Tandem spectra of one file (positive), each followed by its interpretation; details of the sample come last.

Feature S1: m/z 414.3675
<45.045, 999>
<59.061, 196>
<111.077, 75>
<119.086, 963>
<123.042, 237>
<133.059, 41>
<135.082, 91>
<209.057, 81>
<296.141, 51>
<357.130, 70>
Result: Candidate ion formulas, none certain: C23H48N3O3+ (69% of fragment height). The first would be C23H47N3O3 as [M+H]+. Under C23H48N3O3+: fragment formulas: 119.086 C9H11+, 59.061 C2H7N2+. Retention 88.1 min.

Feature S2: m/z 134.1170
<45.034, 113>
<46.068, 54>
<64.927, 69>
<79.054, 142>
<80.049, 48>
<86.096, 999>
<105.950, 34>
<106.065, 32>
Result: Tentative composition C6H16NO2+. The call may need more than this one scan. Confidence 0.84. Retention 88.1 min.
Fragment ions: 45.034: C2H5O+ (loss of C4H11NO) | 86.096: C5H12N+ (loss of CH4O2)

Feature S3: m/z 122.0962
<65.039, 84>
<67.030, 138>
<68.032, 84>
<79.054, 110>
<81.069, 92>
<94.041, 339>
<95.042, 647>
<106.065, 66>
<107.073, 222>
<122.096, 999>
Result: C8H12N+; most likely C8H11N as [M+H]+. No structure assigned. Retention 88.1 min.

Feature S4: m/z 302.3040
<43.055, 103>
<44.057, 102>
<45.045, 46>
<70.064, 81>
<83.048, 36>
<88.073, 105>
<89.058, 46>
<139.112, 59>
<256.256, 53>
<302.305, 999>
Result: By mass alone: 70.064 C4H8N+, 43.055 C3H7+. Often a marker: 70.064 (proline immonium); isomers are possible. Retention 88.2 min.

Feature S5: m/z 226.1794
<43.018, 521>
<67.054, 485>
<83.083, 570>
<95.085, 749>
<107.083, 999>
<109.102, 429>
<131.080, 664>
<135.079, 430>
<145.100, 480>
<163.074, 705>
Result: Tentative composition C13H24NO2+. Much of the strong signal is not assigned to this ion. Retention 88.3 min.

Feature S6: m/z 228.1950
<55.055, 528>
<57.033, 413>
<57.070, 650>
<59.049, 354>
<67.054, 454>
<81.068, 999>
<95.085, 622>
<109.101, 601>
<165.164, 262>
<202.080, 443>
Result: Ion formula C13H26NO2+; adduct and structure open. Confidence 1.00. Retention 88.6 min.
Fragment ions: 55.055: C4H7+ (loss of C9H19NO2) | 57.033: C3H5O+ (loss of C10H21NO) | 57.070: C4H9+ (loss of C9H17NO2) | 59.049: C3H7O+ (loss of C10H19NO) | 67.054: C5H7+ (loss of C8H19NO2) | 95.085: C7H11+ (loss of C6H15NO2) | 109.101: C8H13+ (loss of C5H13NO2) | 165.164: C12H21+ (loss of CH5NO2)

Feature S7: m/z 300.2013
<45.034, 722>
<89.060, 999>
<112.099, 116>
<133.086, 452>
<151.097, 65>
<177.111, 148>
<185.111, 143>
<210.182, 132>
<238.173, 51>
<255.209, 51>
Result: [M+NH4]+ of C12H26O7, probably Hexaethylene glycol, OCCOCCOCCOCCOCCOCCO. Confidence 0.89. Retention 88.6 min.
Fragment ions: 45.034: C2H5O+ | 89.060: C4H9O2+ | 133.086: C6H13O3+ (loss of C6H17NO4) | 151.097: C6H15O4+ (loss of C6H15NO3)
Ranked candidates for C12H26O7 [M+NH4]+: Hexaethylene glycol, OCCOCCOCCOCCOCCOCCO 89% | none of these 11%

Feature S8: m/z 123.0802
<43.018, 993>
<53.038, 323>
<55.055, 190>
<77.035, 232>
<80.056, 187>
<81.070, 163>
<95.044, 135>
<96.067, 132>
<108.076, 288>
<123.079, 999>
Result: C8H11O+; most likely C8H10O as [M+H]+. No structure assigned. Confidence 0.83. Retention 88.7 min.
Fragment ions: 43.018: C2H3O+ (loss of C6H8) | 53.038: C4H5+ (loss of C4H6O) | 55.055: C4H7+ (loss of C4H4O) | 81.070: C6H9+ (loss of C2H2O) | 123.079: precursor
Ranked candidates for C8H10O [M+H]+: 3,4-Xylenol, Cc1ccc(O)cc1C 9% | 2,3-dimethylphenol, Cc1cccc(O)c1C 4% | 2,6-Xylenol, Cc1cccc(C)c1O 4% | none of these 83%

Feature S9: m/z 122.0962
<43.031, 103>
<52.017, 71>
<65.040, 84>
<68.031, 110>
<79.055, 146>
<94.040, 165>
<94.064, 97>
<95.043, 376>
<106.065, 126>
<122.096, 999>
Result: C8H12N+; most likely C8H11N as [M+H]+. No structure assigned. Retention 88.7 min.

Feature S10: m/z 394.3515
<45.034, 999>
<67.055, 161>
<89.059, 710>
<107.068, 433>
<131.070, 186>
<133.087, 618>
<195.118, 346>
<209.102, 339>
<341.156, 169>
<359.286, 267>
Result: Tentative composition C21H48NO5+. The call may need more than this one scan. Retention 88.7 min.

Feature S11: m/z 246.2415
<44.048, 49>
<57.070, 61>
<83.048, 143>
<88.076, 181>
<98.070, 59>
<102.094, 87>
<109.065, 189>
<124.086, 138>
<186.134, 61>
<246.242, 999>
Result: Tentative composition C14H32NO2+. Retention 88.8 min.

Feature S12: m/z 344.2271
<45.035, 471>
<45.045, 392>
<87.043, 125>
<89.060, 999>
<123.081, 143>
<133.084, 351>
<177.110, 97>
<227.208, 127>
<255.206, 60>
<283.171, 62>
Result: By mass alone: 123.081 C8H11O+, 89.060 C4H9O2+, 87.043 C4H7O2+. Often a marker: 89.060 (polyethylene glycol unit); isomers are possible. Retention 88.8 min.

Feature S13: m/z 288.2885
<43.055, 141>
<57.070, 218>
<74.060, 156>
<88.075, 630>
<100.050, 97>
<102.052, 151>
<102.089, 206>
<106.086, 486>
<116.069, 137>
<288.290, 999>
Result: Ion formula C17H38NO2+; adduct and structure open. Confidence 0.92. Retention 88.9 min.
Fragment ions: 43.055: C3H7+ | 57.070: C4H9+ | 74.060: C3H8NO+ | 88.075: C4H10NO+ | 106.086: C4H12NO2+ (loss of C13H26) | 288.290: precursor
Ranked candidates for C17H34O2 [M+NH4]+: FA 17:0, CCCCCCCCCCCCCCCCC(=O)O 30% | Methyl hexadecanoate, CCCCCCCCCCCCCCCC(=O)OC 19% | none of these 51%

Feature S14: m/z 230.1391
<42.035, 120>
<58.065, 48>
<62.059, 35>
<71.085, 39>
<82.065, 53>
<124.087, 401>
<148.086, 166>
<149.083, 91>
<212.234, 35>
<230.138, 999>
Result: By mass alone: 82.065 C5H8N+, 71.085 C5H11+, 62.059 C2H8NO+, 58.065 C3H8N+, 42.035 C2H4N+. Retention 89.0 min.

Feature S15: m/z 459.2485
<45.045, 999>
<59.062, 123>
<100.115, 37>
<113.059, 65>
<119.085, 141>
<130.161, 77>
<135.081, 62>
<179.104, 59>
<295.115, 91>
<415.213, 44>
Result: By mass alone: 135.081 C9H11O+, 119.085 C9H11+. Retention 89.0 min.

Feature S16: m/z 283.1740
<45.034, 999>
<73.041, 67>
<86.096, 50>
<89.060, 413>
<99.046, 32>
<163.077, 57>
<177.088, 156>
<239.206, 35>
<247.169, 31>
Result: [M+H]+ of C12H26O7; best candidate, uncertain: Hexaethylene glycol, OCCOCCOCCOCCOCCOCCO. This ion alone may not settle the call. Confidence 0.52. Retention 89.1 min.
Fragment ions: 45.034: C2H5O+ | 89.060: C4H9O2+ (loss of C8H18O5)

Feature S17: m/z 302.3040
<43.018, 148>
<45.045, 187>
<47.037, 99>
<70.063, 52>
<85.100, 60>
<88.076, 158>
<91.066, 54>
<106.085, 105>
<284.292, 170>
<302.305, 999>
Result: Ion formula C18H40NO2+; adduct and structure open. Confidence 0.97. Retention 89.1 min.
Fragment ions: 43.018: C2H3O+ | 85.100: C6H13+ | 88.076: C4H10NO+ | 106.085: C4H12NO2+ (loss of C14H28) | 302.305: precursor
Ranked candidates: stearic acid, CCCCCCCCCCCCCCCCCC(=O)O as [M+NH4]+ 30% | 2,2'-(Tetradecylimino)diethanol, CCCCCCCCCCCCCCN(CCO)CCO as [M+H]+ 26% | none of these 44%

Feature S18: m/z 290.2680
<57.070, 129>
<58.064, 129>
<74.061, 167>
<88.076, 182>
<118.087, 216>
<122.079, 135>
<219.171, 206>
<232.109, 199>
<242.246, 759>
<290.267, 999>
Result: Tentative composition C16H36NO3+. Retention 89.1 min.

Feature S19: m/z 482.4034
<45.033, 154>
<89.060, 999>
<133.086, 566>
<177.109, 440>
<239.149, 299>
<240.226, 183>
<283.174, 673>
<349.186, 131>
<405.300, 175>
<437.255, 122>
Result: By mass alone: 133.086 C6H13O3+, 89.060 C4H9O2+, 45.033 C2H5O+. Often a marker: 133.086 (polyethylene glycol unit), 89.060 (polyethylene glycol unit); isomers are possible. Retention 89.1 min.

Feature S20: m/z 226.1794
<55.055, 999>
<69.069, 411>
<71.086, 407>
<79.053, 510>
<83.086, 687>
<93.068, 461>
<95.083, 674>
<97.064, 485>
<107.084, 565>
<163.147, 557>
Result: Tentative composition C13H24NO2+. Retention 89.3 min.

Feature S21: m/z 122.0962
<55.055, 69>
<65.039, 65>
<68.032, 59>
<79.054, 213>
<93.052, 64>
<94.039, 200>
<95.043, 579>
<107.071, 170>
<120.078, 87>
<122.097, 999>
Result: Ion formula C8H12N+; adduct and structure open. Retention 89.3 min.

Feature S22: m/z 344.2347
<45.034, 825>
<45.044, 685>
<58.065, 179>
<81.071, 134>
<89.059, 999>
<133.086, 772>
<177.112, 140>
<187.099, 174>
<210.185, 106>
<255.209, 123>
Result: By mass alone: 133.086 C6H13O3+, 89.059 C4H9O2+, 58.065 C3H8N+, 45.034 C2H5O+. Often a marker: 133.086 (polyethylene glycol unit), 89.059 (polyethylene glycol unit); isomers are possible. Retention 89.4 min.

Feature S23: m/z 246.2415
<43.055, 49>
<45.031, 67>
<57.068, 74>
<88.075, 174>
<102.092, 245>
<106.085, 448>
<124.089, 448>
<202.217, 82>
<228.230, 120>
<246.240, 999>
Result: Mass differences fit H2O to 228.230. Candidate ion formulas, none certain: C14H32NO2+ (70% of fragment height). The first would be C14H31NO2 as [M+H]+. Under C14H32NO2+: fragments: 228.230 C14H30NO+, 202.217 C12H28NO+, 106.085 C4H12NO2+, 102.092 C5H12NO+, 88.075 C4H10NO+, 43.055 C3H7+. Retention 89.4 min.

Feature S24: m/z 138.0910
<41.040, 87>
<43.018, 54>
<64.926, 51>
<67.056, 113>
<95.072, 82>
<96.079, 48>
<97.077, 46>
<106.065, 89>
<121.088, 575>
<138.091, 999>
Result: Tentative composition C8H12NO+. The call may need more than this one scan. Confidence 0.83. Retention 89.5 min.
Fragment ions: 43.018: C2H3O+ (loss of C6H9N) | 106.065: C7H8N+ (loss of CH4O) | 121.088: C8H11N+• | 138.091: precursor
Ranked candidates: 2,4,6-Trimethylpyridine 1-oxide, Cc1cc(C)[n+]([O-])c(C)c1 as [M+H]+ 12% | 1-hydroxy-3,4,5-trimethylpyridin-1-ium, Cc1c[n+](O)cc(C)c1C as [M]+ 6% | 1-hydroxy-2,3,4-trimethylpyridin-1-ium, Cc1cc[n+](O)c(C)c1C as [M]+ 6% | 1-hydroxy-2,3,6-trimethylpyridin-1-ium, Cc1ccc(C)[n+](O)c1C as [M]+ 6% | 2,4,5-trimethyl-1-oxidopyridin-1-ium, Cc1cc(C)[n+]([O-])cc1C as [M+H]+ 3% | none of these 67%

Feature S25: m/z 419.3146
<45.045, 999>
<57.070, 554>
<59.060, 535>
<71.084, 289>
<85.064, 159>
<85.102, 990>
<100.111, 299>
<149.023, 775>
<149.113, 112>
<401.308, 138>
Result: Tentative composition C26H43O4+. The call may need more than this one scan. Confidence 0.70. Retention 89.5 min.
Fragment ions: 57.070: C4H9+ | 85.064: C5H9O+ | 85.102: C6H13+ | 149.023: C8H5O3+

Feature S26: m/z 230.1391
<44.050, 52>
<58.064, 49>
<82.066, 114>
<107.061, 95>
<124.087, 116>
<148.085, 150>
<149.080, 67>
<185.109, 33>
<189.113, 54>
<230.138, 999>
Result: Tentative composition C12H16N5+. The call may need more than this one scan. Retention 89.5 min.

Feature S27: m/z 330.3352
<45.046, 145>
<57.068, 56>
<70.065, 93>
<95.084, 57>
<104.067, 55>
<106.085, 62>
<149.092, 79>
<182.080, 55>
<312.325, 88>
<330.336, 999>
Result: Tentative composition C20H44NO2+. Retention 89.5 min.

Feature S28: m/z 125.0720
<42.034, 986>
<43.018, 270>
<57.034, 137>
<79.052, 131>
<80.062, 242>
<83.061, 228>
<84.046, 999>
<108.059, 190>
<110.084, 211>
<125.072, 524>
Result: Mass differences fit C2H2O to 83.061. By mass alone: 83.061 C4H7N2+, 43.018 C2H3O+, 42.034 C2H4N+. Retention 89.6 min.

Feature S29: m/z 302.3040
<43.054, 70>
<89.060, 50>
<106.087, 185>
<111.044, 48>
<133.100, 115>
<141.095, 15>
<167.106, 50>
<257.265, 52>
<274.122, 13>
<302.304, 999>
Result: Ion formula C18H40NO2+; adduct and structure open. Confidence 0.96. Retention 89.6 min.
Fragment ions: 43.054: C3H7+ | 106.087: C4H12NO2+ (loss of C14H28) | 302.304: precursor
Ranked candidates for C18H36O2 [M+NH4]+: stearic acid, CCCCCCCCCCCCCCCCCC(=O)O 30% | none of these 70%

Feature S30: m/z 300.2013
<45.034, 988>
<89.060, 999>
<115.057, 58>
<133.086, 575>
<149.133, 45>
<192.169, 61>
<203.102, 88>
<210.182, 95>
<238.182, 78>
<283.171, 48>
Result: [M+NH4]+ of C12H26O7, probably Hexaethylene glycol, OCCOCCOCCOCCOCCOCCO. Confidence 0.89. Retention 89.7 min.
Fragment ions: 45.034: C2H5O+ | 89.060: C4H9O2+ | 133.086: C6H13O3+ (loss of C6H17NO4) | 149.133: C11H17+ (loss of CH13NO7)
Ranked candidates for C12H26O7 [M+NH4]+: Hexaethylene glycol, OCCOCCOCCOCCOCCOCCO 89% | none of these 11%

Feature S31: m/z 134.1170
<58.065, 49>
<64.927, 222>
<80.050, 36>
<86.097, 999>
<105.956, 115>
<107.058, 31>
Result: Tentative composition C6H16NO2+. The call may need more than this one scan. Confidence 0.81. Retention 89.7 min.
Fragment ions: 58.065: C3H8N+ (loss of C3H8O2) | 86.097: C5H12N+ (loss of CH4O2)

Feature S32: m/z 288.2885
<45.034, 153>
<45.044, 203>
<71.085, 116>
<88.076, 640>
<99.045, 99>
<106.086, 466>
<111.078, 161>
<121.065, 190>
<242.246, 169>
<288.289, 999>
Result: C17H38NO2+; most likely C17H37NO2 as [M+H]+. No structure assigned. Confidence 0.75. Retention 89.7 min.
Fragment ions: 45.034: C2H5O+ | 71.085: C5H11+ | 88.076: C4H10NO+ | 106.086: C4H12NO2+ (loss of C13H26) | 288.289: precursor
Ranked candidates for C17H34O2 [M+NH4]+: FA 17:0, CCCCCCCCCCCCCCCCC(=O)O 13% | Methyl hexadecanoate, CCCCCCCCCCCCCCCC(=O)OC 12% | none of these 75%

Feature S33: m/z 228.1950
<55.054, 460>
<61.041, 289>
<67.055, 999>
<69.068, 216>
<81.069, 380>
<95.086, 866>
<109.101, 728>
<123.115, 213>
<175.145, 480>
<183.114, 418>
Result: Tentative composition C13H26NO2+. A better scan would help confirm this. Confidence 0.79. Retention 89.8 min.
Fragment ions: 55.054: C4H7+ (loss of C9H19NO2) | 67.055: C5H7+ (loss of C8H19NO2) | 81.069: C6H9+ (loss of C7H17NO2) | 95.086: C7H11+ (loss of C6H15NO2) | 109.101: C8H13+ (loss of C5H13NO2)

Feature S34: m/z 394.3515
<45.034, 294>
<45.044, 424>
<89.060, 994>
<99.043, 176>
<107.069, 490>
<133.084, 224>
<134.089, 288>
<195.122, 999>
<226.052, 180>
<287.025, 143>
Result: Tentative composition C21H48NO5+. The call may need more than this one scan. Confidence 0.56. Retention 89.9 min.
Fragment ions: 45.034: C2H5O+ | 195.122: C8H19O5+ (loss of C13H29N)

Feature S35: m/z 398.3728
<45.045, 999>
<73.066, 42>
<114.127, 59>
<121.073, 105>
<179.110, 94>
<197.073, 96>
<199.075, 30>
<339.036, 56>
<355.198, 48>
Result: By mass alone: 114.127 C7H16N+. Candidate ion formulas, none certain: C23H48N3O2+ (38% of fragment height). Retention 89.9 min.

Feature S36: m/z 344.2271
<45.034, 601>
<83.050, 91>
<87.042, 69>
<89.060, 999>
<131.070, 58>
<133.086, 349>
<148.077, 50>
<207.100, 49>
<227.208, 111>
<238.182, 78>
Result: [M+NH4]+ of C14H30O8; probably heptaethylene glycol, OCCOCCOCCOCCOCCOCCOCCO or a near isomer. Likely class: Organooxygen compounds. Confidence 0.86. Retention 90.0 min.
Fragment ions: 45.034: C2H5O+ | 89.060: C4H9O2+ | 131.070: C6H11O3+ | 133.086: C6H13O3+
Ranked candidates for C14H30O8 [M+NH4]+: heptaethylene glycol, OCCOCCOCCOCCOCCOCCOCCO 44% | none of these 56%

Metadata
Organism: Homo sapiens
MS platform: 6545 Q-TOF LC/MS
Study: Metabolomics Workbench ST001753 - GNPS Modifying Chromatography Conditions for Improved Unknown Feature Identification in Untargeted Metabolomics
Tags: GNPS
Repository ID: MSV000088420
